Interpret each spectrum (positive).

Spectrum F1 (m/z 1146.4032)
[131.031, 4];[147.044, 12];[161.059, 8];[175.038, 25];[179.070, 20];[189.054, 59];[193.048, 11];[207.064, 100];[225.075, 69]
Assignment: C54H68NO26+; most likely C27H32O13 as [2M+NH4]+. No structure assigned. This ion alone may not settle the call. Estimated probability 0.74. Retention 398 s.
Fragment ions: 147.044: C9H7O2+; 161.059: C10H9O2+; 175.038: C10H7O3+; 179.070: C10H11O3+; 189.054: C11H9O3+; 193.048: C10H9O4+; 207.064: C11H11O4+; 225.075: C11H13O5+

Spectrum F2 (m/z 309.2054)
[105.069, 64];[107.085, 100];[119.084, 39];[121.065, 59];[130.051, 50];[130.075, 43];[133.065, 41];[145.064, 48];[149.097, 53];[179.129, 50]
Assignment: The ion is C18H29O4+. Some main peaks are unassigned, so the spectrum may be mixed. Retention 374 s.

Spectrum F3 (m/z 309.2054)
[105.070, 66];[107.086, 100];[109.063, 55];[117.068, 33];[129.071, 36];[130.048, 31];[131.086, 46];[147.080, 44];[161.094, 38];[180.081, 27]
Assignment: The ion is C18H29O4+. Retention 385 s.

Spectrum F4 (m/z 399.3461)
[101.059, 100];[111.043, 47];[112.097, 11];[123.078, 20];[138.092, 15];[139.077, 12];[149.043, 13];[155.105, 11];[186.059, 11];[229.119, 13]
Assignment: C24H47O4+; most likely C24H46O4 as [M+H]+. No structure assigned. Estimated probability 0.78. Retention 374 s.
Fragment ions: 101.059: C5H9O2+; 111.043: C6H7O2+
Possible structures for C24H46O4 [M+H]+ (probability): 0.15 bis(7-methyloctyl) hexanedioate, CC(C)CCCCCCOC(=O)CCCCC(=O)OCCCCCCC(C)C; 0.06 6-octadecoxy-6-oxohexanoic acid, CCCCCCCCCCCCCCCCCCOC(=O)CCCCC(=O)O; 0.05 dinonyl hexanedioate, CCCCCCCCCOC(=O)CCCCC(=O)OCCCCCCCCC; 0.03 6-O-decyl 1-O-octyl hexanedioate, CCCCCCCCCCOC(=O)CCCCC(=O)OCCCCCCCC; 0.71 other

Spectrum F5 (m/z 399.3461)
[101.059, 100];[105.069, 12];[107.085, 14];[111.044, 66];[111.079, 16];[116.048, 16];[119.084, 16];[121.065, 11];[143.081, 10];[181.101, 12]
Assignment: C24H47O4+; most likely C24H46O4 as [M+H]+. No structure assigned. Estimated probability 0.80. Retention 372 s.
Fragment ions: 101.059: C5H9O2+; 105.069: C8H9+; 107.085: C8H11+; 111.044: C6H7O2+; 111.079: C7H11O+; 119.084: C9H11+; 121.065: C8H9O+

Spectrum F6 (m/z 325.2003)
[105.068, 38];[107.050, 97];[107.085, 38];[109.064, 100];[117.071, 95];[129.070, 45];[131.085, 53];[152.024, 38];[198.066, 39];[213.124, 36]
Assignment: Ion formula probably C18H29O5+. Retention 379 s.

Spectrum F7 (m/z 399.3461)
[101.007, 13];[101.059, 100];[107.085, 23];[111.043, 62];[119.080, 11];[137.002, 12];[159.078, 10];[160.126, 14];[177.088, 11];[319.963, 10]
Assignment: C24H47O4+; most likely C24H46O4 as [M+H]+. No structure assigned. Estimated probability 0.81. Retention 365 s.
Fragment ions: 101.059: C5H9O2+; 107.085: C8H11+; 111.043: C6H7O2+
Possible structures for C24H46O4 [M+H]+ (probability): 0.13 bis(7-methyloctyl) hexanedioate, CC(C)CCCCCCOC(=O)CCCCC(=O)OCCCCCCC(C)C; 0.06 6-octadecoxy-6-oxohexanoic acid, CCCCCCCCCCCCCCCCCCOC(=O)CCCCC(=O)O; 0.06 dinonyl hexanedioate, CCCCCCCCCOC(=O)CCCCC(=O)OCCCCCCCCC; 0.03 6-O-decyl 1-O-octyl hexanedioate, CCCCCCCCCCOC(=O)CCCCC(=O)OCCCCCCCC; 0.72 other

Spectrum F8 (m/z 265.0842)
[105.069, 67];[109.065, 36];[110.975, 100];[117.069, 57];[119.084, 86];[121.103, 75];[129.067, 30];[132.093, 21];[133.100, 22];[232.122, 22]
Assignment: Small ions: 117.069 C9H9+, 109.065 C7H9O+, 105.069 C8H9+. Formula: undetermined. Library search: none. Retention 376 s.

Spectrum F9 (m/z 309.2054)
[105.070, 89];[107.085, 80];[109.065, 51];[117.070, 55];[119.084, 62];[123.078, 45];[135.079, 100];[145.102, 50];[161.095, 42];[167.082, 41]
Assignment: The ion is C18H29O4+. Retention 367 s.

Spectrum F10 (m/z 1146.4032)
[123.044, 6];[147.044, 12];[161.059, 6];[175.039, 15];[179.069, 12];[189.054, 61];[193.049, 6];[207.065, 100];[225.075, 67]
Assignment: C54H68NO26+; most likely C27H32O13 as [2M+NH4]+. No structure assigned. This ion alone may not settle the call. Estimated probability 0.75. Retention 397 s.
Fragment ions: 123.044: C7H7O2+; 147.044: C9H7O2+; 161.059: C10H9O2+; 175.039: C10H7O3+; 179.069: C10H11O3+; 189.054: C11H9O3+; 193.049: C10H9O4+; 207.065: C11H11O4+; 225.075: C11H13O5+

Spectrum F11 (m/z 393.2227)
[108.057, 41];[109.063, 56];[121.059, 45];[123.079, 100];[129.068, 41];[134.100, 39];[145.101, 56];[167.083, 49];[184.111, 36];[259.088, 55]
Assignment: Formula: undetermined. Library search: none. Retention 382 s.

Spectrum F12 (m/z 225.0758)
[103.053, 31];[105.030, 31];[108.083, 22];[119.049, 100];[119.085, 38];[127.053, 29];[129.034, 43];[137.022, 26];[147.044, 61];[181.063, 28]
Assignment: C11H13O5+; most likely C11H12O5 as [M+H]+. No structure assigned. This scan alone may not settle the call. Estimated probability 0.91. Retention 399 s.
Fragment ions: 103.053: C8H7+; 119.049: C8H7O+; 119.085: C9H11+; 127.053: C10H7+ (loss of CH6O5); 129.034: C9H5O+ (loss of C2H8O4); 137.022: C7H5O3+ (loss of C4H8O2); 147.044: C9H7O2+ (loss of C2H6O3)

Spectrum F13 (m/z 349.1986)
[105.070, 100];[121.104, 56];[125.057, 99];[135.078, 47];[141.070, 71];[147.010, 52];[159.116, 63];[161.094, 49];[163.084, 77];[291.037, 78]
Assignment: Small ions: 159.116 C12H15+, 105.070 C8H9+. Formula: undetermined. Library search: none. Retention 375 s.

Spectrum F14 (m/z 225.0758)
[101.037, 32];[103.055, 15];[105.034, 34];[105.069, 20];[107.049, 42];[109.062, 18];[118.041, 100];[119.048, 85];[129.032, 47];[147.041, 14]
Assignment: Tentatively Sinapic acid, COc1cc(C=CC(=O)O)cc(OC)c1O or a related isomer (C11H12O5, [M+H]+). Estimated probability 0.66. Retention 389 s.
Fragment ions: 101.037: C8H5+; 103.055: C8H7+; 105.034: C7H5O+; 105.069: C8H9+; 107.049: C7H7O+; 118.041: C8H6O+•; 119.048: C8H7O+; 129.032: C9H5O+ (loss of C2H8O4)
Possible structures for C11H12O5 [M+H]+ (probability): 0.19 Sinapic acid, COc1cc(C=CC(=O)O)cc(OC)c1O; 0.81 other

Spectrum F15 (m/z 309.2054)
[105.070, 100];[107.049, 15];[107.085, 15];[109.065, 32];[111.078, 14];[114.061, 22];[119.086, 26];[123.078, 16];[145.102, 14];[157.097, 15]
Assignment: The ion is C18H29O4+. Retention 382 s.

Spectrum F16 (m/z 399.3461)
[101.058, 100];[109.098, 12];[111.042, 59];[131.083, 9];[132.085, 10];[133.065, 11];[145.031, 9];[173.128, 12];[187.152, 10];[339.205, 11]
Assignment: C24H47O4+; most likely C24H46O4 as [M+H]+. No structure assigned. Some main peaks are unassigned, so the spectrum may be mixed. Retention 373 s.

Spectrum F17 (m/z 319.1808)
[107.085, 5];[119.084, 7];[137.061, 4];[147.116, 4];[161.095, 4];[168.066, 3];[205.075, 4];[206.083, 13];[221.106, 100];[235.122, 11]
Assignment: Candidate ion formulas, none certain: C21H23N2O+ 0.18. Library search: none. Retention 370 s.

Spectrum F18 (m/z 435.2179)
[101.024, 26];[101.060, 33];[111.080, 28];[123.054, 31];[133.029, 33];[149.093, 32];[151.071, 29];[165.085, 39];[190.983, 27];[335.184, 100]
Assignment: Small ions: 111.080 C7H11O+. Formula: undetermined. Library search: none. Retention 367 s.

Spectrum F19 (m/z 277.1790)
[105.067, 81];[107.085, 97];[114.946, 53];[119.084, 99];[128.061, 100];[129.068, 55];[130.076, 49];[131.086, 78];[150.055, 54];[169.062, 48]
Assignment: The ion is C17H25O3+. Retention 384 s.

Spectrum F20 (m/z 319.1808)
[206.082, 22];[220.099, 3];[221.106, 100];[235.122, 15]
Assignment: Candidate ion formulas, none certain: C21H23N2O+ 0.52. If right, neutral C21H22N2O, [M+H]+. Under C21H23N2O+: main product ions: 235.122 C16H15N2+, 221.106 C15H13N2+. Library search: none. Retention 366 s.

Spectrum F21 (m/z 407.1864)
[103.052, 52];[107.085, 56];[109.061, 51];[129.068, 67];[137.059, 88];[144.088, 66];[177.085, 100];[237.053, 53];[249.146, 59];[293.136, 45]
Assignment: Small ions: 107.085 C8H11+. Formula: undetermined. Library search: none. Retention 371 s.

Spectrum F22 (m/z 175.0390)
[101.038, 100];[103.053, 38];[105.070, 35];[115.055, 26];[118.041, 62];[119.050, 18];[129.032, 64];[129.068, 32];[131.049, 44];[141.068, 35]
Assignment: Ion formula probably C10H7O3+. This scan alone may not settle the call. Estimated probability 0.76. Retention 397 s.
Fragment ions: 101.038: C8H5+ (loss of C2H2O3); 103.053: C8H7+ (loss of C2O3); 118.041: C8H6O+•; 129.032: C9H5O+ (loss of CH2O2); 131.049: C9H7O+ (loss of CO2)

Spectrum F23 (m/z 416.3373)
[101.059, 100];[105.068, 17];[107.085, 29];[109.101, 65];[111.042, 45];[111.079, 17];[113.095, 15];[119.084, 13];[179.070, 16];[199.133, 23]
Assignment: Small ions: 109.101 C8H13+, 107.085 C8H11+, 101.059 C5H9O2+. Formula: undetermined. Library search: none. Retention 375 s.

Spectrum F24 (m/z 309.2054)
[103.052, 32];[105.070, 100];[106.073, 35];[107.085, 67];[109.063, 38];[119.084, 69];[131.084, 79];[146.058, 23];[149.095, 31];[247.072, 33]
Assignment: The ion is C18H29O4+. Some main peaks are unassigned, so the spectrum may be mixed. Retention 371 s.

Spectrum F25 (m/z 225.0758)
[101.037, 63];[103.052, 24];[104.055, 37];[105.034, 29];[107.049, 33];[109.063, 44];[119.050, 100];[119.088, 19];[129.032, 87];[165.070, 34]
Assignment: Ion formula probably C11H13O5+. This ion alone may not settle the call. Retention 390 s.

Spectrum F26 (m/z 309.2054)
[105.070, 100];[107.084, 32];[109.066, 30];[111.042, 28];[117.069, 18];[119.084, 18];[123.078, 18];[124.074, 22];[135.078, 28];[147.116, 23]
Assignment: The ion is C18H29O4+. Retention 383 s.

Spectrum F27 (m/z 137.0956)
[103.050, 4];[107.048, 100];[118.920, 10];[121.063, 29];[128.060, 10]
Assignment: Ion formula probably C9H13O+. Possibly formed in the source. Estimated probability 0.84. Retention 370 s.
Fragment ions: 107.048: C7H7O+ (loss of C2H6)

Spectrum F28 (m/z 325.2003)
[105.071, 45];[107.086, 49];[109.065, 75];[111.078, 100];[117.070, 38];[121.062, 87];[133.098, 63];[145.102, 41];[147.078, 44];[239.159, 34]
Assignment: Ion formula probably C18H29O5+. Some main peaks are unassigned, so the spectrum may be mixed. Retention 386 s.

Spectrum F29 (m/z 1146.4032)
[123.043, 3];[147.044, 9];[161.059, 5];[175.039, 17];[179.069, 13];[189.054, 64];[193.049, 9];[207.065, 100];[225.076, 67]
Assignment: C54H68NO26+; most likely C27H32O13 as [2M+NH4]+. No structure assigned. This ion alone may not settle the call. Estimated probability 0.76. Retention 396 s.
Fragment ions: 147.044: C9H7O2+; 161.059: C10H9O2+; 175.039: C10H7O3+; 179.069: C10H11O3+; 189.054: C11H9O3+; 193.049: C10H9O4+; 207.065: C11H11O4+; 225.076: C11H13O5+

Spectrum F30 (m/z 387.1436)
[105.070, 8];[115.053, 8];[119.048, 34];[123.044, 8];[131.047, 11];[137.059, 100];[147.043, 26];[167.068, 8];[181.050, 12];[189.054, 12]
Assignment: Ion formula probably C21H23O7+. Estimated probability 0.75. Retention 393 s.
Fragment ions: 105.070: C8H9+; 115.053: C9H7+; 119.048: C8H7O+; 123.044: C7H7O2+; 137.059: C8H9O2+; 147.043: C9H7O2+; 181.050: C9H9O4+; 189.054: C11H9O3+

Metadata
Source: Oldenlandia diffusa
MS platform: 6545 Q-TOF LC/MS
Preparation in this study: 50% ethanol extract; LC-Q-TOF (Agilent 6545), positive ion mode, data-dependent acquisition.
Extract: 50% ethanol
Material: herbal medicine (traditional Chinese medicine) extract
Title: TCM BHSSC 50% EtOH extract Positive ion data
Accession: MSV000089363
